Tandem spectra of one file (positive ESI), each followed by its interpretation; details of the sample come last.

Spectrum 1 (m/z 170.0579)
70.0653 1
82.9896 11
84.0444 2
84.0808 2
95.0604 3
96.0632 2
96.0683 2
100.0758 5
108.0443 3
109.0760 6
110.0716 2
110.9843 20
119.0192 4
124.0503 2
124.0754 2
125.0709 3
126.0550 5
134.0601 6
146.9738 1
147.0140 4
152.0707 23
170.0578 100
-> Ion formula probably C6H13KNO2+. This ion alone may not settle the call. RT = 0.3 min

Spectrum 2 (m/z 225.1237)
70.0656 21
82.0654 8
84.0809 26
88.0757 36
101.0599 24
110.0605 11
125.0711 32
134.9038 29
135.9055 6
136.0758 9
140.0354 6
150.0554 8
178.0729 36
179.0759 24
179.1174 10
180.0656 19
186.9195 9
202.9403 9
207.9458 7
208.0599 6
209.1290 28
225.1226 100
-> Ion C11H17N2O3+, likely [M+H]+ of C11H16N2O3; structure open. (p = 0.76). RT = 0.4 min.
Fragment ions: 70.0656 C4H8N+ (C7H9NO3 lost); 82.0654 C5H8N+ (C6H9NO3 lost); 84.0809 C5H10N+ (C6H7NO3 lost); 88.0757 C4H10NO+ (C7H7NO2 lost); 101.0599 C5H9O2+ (C6H8N2O lost); 110.0605 C6H8NO+ (C5H9NO2 lost); 125.0711 C6H9N2O+ (C5H8O2 lost); 136.0758 C8H10NO+ (C3H7NO2 lost); 150.0554 C8H8NO2+ (C3H9NO lost); 178.0729 C9H10N2O2+•; 179.1174 C10H15N2O+ (CH2O2 lost); 180.0656 C9H10NO3+ (C2H7N lost); 225.1226 precursor

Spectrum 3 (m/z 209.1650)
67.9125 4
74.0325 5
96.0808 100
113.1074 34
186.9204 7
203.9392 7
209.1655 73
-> Ion formula probably C12H21N2O+. (p = 0.83). RT = 0.8 min.
Ranked candidates for C12H22N2O2 [M+H-H2O]+: 1,8-diazacyclotetradeca-7,14-diene-7,14-diol, OC1=NCCCCCC(O)=NCCCCC1 19%; none of these 81%
Fragment ions: 96.0808 C6H10N+ (C6H11NO lost); 113.1074 C6H13N2+ (C6H8O lost); 209.1655 precursor

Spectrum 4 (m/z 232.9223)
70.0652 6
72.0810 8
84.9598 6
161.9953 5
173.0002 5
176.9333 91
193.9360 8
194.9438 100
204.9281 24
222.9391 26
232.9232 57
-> Reads as inorganic or metal-containing ion. (p = 0.80). RT = 0.2 min

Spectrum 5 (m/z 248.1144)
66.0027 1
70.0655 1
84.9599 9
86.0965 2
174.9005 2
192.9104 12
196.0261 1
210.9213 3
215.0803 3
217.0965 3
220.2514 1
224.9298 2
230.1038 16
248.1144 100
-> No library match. No formula scored well. Precursor loses H2O to 230.1038. Low-mass fragments fit 86.0965 C5H12N+, 70.0655 C4H8N+. RT = 0.7 min

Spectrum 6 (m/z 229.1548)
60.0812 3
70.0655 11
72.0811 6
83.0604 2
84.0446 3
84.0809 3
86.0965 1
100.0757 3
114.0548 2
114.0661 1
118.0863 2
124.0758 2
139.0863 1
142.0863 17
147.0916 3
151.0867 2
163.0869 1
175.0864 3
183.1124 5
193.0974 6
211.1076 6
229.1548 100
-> Ion formula probably C11H21N2O3+. (p = 0.56). RT = 0.4 min.
Fragment ions: 60.0812 C3H10N+ (C8H11NO3 lost); 70.0655 C4H8N+ (C7H13NO3 lost); 72.0811 C4H10N+ (C7H11NO3 lost); 83.0604 C4H7N2+ (C7H14O3 lost); 84.0446 C4H6NO+ (C7H15NO2 lost); 84.0809 C5H10N+ (C6H11NO3 lost); 86.0965 C5H12N+ (C6H9NO3 lost); 100.0757 C5H10NO+ (C6H11NO2 lost); 114.0548 C5H8NO2+ (C6H13NO lost); 118.0863 C5H12NO2+ (C6H9NO lost); 124.0758 C7H10NO+ (C4H11NO2 lost); 139.0863 C7H11N2O+ (C4H10O2 lost); 142.0863 C7H12NO2+ (C4H9NO lost); 147.0916 C9H11N2+ (C2H10O3 lost); 151.0867 C8H11N2O+ (C3H10O2 lost); 163.0869 C9H11N2O+ (C2H10O2 lost); 183.1124 C9H15N2O2+ (C2H6O lost); 229.1548 precursor

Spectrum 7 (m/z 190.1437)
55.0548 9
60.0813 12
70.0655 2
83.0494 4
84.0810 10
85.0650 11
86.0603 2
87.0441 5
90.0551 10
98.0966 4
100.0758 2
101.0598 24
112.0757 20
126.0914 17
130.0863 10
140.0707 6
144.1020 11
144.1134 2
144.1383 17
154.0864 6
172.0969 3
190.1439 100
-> The ion is C9H20NO3+. A better scan would help confirm this. (p = 0.97). RT = 0.3 min.
Fragment ions: 55.0548 C4H7+ (C5H13NO3 lost); 60.0813 C3H10N+ (C6H10O3 lost); 70.0655 C4H8N+ (C5H12O3 lost); 83.0494 C5H7O+ (C4H13NO2 lost); 84.0810 C5H10N+ (C4H10O3 lost); 85.0650 C5H9O+ (C4H11NO2 lost); 86.0603 C4H8NO+ (C5H12O2 lost); 87.0441 C4H7O2+ (C5H13NO lost); 90.0551 C3H8NO2+ (C6H12O lost); 98.0966 C6H12N+ (C3H8O3 lost); 100.0758 C5H10NO+ (C4H10O2 lost); 101.0598 C5H9O2+ (C4H11NO lost); 112.0757 C6H10NO+ (C3H10O2 lost); 126.0914 C7H12NO+ (C2H8O2 lost); 130.0863 C6H12NO2+ (C3H8O lost); 144.1020 C7H14NO2+ (C2H6O lost); 144.1383 C8H18NO+ (CH2O2 lost); 190.1439 precursor

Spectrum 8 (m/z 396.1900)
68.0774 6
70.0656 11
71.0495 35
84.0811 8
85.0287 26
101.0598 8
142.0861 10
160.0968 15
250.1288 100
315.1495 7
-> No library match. No formula scored well. Low-mass fragments fit 160.0968 C7H14NO3+, 101.0598 C5H9O2+, 85.0287 C4H5O2+, 84.0811 C5H10N+, 71.0495 C4H7O+, 70.0656 C4H8N+. RT = 0.5 min

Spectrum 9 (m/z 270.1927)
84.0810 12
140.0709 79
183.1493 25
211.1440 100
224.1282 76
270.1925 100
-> Ion C12H24N5O2+, likely [M+H]+ of C12H23N5O2; structure open. A better scan would help confirm this. (p = 0.74). RT = 0.7 min.
Ranked candidates for C12H23N5O2 [M+H]+: cyclo(L-Leu-Arg), CC(C)CC1NC(=O)C(CCCNC(=N)N)NC1=O 37%; none of these 63%
Fragment ions: 84.0810 C5H10N+ (C7H14N4O2 lost); 140.0709 C7H10NO2+ (C5H14N4 lost); 183.1493 C10H19N2O+ (C2H5N3O lost); 211.1440 C11H19N2O2+ (CH5N3 lost); 270.1925 precursor

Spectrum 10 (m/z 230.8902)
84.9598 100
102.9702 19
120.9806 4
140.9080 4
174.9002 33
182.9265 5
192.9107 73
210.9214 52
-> Reads as inorganic or metal-containing ion. (p = 0.80). RT = 0.1 min

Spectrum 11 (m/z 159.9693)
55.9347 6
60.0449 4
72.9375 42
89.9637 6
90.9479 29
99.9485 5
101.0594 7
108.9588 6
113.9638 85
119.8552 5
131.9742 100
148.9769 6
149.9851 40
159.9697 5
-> Reads as inorganic or metal-containing ion. (p = 0.80). RT = 0.8 min

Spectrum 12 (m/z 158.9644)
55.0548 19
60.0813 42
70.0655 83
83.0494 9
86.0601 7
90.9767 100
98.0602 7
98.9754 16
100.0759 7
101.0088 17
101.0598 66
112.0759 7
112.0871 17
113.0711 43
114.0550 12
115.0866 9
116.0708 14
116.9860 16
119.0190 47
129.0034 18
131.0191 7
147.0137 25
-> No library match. No formula scored well. RT = 0.2 min

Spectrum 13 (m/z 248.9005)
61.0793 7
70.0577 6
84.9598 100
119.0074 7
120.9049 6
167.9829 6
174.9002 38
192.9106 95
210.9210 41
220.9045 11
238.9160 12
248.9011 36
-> Reads as inorganic or metal-containing ion. (p = 0.80). RT = 0.1 min

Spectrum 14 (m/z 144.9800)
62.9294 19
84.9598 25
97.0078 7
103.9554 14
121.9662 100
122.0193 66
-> Reads as inorganic or metal-containing ion. (p = 0.80). RT = 0.0 min

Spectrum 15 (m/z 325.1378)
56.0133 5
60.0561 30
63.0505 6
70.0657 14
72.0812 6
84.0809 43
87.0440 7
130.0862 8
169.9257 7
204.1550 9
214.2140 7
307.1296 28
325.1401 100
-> Ion formula probably C15H21N2O6+. A better scan would help confirm this. (p = 0.73). RT = 0.5 min.
Fragment ions: 56.0133 C2H2NO+; 70.0657 C4H8N+; 72.0812 C4H10N+; 84.0809 C5H10N+; 87.0440 C4H7O2+; 130.0862 C6H12NO2+ (C9H9NO4 lost); 307.1296 C15H19N2O5+ (H2O lost); 325.1401 precursor

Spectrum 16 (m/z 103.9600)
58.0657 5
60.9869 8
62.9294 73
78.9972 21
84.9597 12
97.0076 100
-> Reads as inorganic or metal-containing ion. (p = 0.80). RT = 0.9 min

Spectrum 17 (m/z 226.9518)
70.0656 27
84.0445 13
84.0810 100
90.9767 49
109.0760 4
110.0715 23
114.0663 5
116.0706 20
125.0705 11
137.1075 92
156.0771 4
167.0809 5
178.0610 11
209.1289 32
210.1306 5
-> Probably not a sample metabolite as such: salt cluster ion, C3HO4F3Na3+. A better scan would help confirm this. (p = 0.95). RT = 0.3 min

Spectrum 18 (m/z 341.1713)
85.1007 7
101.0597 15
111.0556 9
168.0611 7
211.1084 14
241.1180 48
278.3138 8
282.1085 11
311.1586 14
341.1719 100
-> Ion formula probably C16H25N2O6+. (p = 0.63). RT = 0.6 min.
Fragment ions: 85.1007 C6H13+; 101.0597 C5H9O2+; 111.0556 C5H7N2O+; 211.1084 C10H15N2O3+ (C6H10O3 lost); 241.1180 C11H17N2O4+ (C5H8O2 lost); 282.1085 C14H18O6+•; 341.1719 precursor

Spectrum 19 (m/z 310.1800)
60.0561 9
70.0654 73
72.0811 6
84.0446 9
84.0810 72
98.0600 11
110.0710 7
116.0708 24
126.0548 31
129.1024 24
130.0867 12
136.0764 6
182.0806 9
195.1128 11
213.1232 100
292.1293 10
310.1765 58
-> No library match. No formula scored well. Low-mass fragments fit 136.0764 C8H10NO+, 130.0867 C6H12NO2+, 129.1024 C6H13N2O+, 116.0708 C5H10NO2+, 110.0710 C5H8N3+, 98.0600 C5H8NO+, 84.0810 C5H10N+, 84.0446 C4H6NO+, 72.0811 C4H10N+, 70.0654 C4H8N+. RT = 0.4 min

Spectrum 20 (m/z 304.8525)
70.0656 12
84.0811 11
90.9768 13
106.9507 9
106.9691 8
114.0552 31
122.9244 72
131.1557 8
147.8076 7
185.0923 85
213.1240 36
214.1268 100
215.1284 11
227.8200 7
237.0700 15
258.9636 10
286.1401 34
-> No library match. No formula scored well. Low-mass fragments fit 84.0811 C5H10N+, 70.0656 C4H8N+. RT = 0.2 min

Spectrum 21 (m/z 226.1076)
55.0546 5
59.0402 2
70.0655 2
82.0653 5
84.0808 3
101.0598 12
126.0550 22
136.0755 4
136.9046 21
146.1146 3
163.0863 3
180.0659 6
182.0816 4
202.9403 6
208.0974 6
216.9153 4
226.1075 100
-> Ion formula probably C11H16NO4+. (p = 0.84). RT = 0.6 min.
Ranked candidates for C11H15NO4 [M+H]+: 5-(3-hydroxy-2-methyl-4-oxo-1-pyridinyl)pentanoic acid, Cc1c(O)c(=O)ccn1CCCCC(=O)O 8%; ethyl 3-(3-hydroxy-2-methyl-4-oxo-1-pyridinyl)propanoate, CCOC(=O)CCn1ccc(=O)c(O)c1C 4%; Cc1c(O)c(=O)ccn1C1CCC(CO)O1 3%; none of these 85%
Fragment ions: 55.0546 C4H7+ (C7H9NO4 lost); 70.0655 C4H8N+ (C7H8O4 lost); 82.0653 C5H8N+ (C6H8O4 lost); 84.0808 C5H10N+ (C6H6O4 lost); 101.0598 C5H9O2+ (C6H7NO2 lost); 126.0550 C6H8NO2+ (C5H8O2 lost); 136.0755 C8H10NO+ (C3H6O3 lost); 180.0659 C9H10NO3+ (C2H6O lost); 182.0816 C9H12NO3+ (C2H4O lost); 208.0974 C11H14NO3+ (H2O lost); 226.1075 precursor

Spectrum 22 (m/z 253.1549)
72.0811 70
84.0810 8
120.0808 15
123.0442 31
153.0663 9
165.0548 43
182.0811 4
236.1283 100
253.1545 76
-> [M+H]+ of C13H20N2O3, probably N-(4-aminobutyl)-3-(3,4-dihydroxyphenyl)propanimidic acid, NCCCCNC(=O)CCc1ccc(O)c(O)c1. (p = 0.73). RT = 0.5 min.
Ranked candidates for C13H20N2O3 [M+H]+: N-(4-aminobutyl)-3-(3,4-dihydroxyphenyl)propanimidic acid, NCCCCNC(=O)CCc1ccc(O)c(O)c1 73%; none of these 27%
Fragment ions: 72.0811 C4H10N+ (*CCCCN); 84.0810 C5H10N+ (C8H11NO3 lost); 120.0808 C8H10N+ (C5H11NO3 lost); 123.0442 C7H7O2+ (*Cc1ccc(O)c(O)c1); 153.0663 C7H9N2O2+ (C6H12O lost); 165.0548 C9H9O3+ (*C(=O)CCc1ccc(O)c(O)c1); 182.0811 C9H12NO3+ (*NC(=O)CCc1ccc(O)c(O)c1); 236.1283 C13H18NO3+ (NH3 lost); 253.1545 precursor

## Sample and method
Species: Mus musculus
Acquired on: Q Exactive
Sample metadata: strain: C57BL/6N; material: feces; treatment: vehicle (borate-buffered saline); social defeat: SHC; time: day -1; setting: normal light:dark cycle; latitude and longitude as deposited: 40.10 N, 107.25 W; method: C18 reverse phase, positive mode, Q Exactive
Title: ONR Primary - Stool
